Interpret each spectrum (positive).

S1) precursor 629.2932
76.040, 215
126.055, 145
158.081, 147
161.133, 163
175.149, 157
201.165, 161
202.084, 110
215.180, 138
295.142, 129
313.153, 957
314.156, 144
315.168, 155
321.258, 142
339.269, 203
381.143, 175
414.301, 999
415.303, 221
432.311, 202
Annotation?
Tentative composition C33H42N4NaO7+. A better scan would help confirm this. Retention time: 3.9 min.
Fragment ions: 381.143 = C19H22N2NaO5+; 339.269 = C24H35O+; 321.258 = C24H33+; 315.168 = C16H24N2NaO3+; 295.142 = C16H20N2NaO2+; 215.180 = C16H23+; 202.084 = C10H13NNaO2+; 201.165 = C15H21+; 175.149 = C13H19+; 161.133 = C12H17+; 158.081 = C7H12NO3+; 126.055 = C6H8NO2+; 76.040 = C2H6NO2+

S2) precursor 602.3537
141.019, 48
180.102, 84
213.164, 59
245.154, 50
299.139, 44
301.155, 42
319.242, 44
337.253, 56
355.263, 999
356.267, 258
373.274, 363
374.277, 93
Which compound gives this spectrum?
The ion is C30H52NO11+. Some main peaks are unassigned, so the spectrum may be mixed. Retention time: 3.9 min.

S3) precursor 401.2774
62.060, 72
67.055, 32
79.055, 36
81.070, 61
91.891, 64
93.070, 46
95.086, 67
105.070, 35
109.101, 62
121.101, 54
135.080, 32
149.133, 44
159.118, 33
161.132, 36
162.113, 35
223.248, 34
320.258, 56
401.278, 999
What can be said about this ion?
Tentative composition C22H38N2NaO3+. A better scan would help confirm this. Retention time: 4.0 min.
Possible structures for C22H38N2O3 [M+Na]+ (probability): CC(=O)NC1CCC2(C)CCC(C(C)C(=O)NC3CCCC3)C(O)C2C1C, p=15%; CC(=O)NC1CCC2(C)CCC(C(C)C(=O)N3CCCCC3)C(O)C2C1C, p=9%; CC(C)NC(=O)C(C)C1CCC2(C)CCC(NC(=O)C3CC3)C(C)C2C1O, p=8%; CC1(C)CC2(CC(C)(C)N1)OC1(C=CCC(O)CCCCCCC1)NC2=O (in silico), p=8%; something else, p=60%
Fragment ions: 401.278 = C22H38N2NaO3+ (precursor); 320.258 = C20H34NO2+ loss of C2H4NNaO; 162.113 = C7H16NO3+; 161.132 = C12H17+; 159.118 = C12H15+; 149.133 = C11H17+; 135.080 = C9H11O+; 121.101 = C9H13+; 109.101 = C8H13+; 105.070 = C8H9+; 95.086 = C7H11+; 93.070 = C7H9+; 81.070 = C6H9+; 79.055 = C6H7+; 67.055 = C5H7+; 62.060 = C2H8NO+

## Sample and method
Source: Homo sapiens
Instrument: Q Exactive
Preparation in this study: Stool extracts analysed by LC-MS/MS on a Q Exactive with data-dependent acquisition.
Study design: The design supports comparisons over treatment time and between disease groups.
Time: week 2
Material: feces
Clinical group: inflammatory bowel disease
Data set: Untargeted Metabolomics Samples UCSD
MassIVE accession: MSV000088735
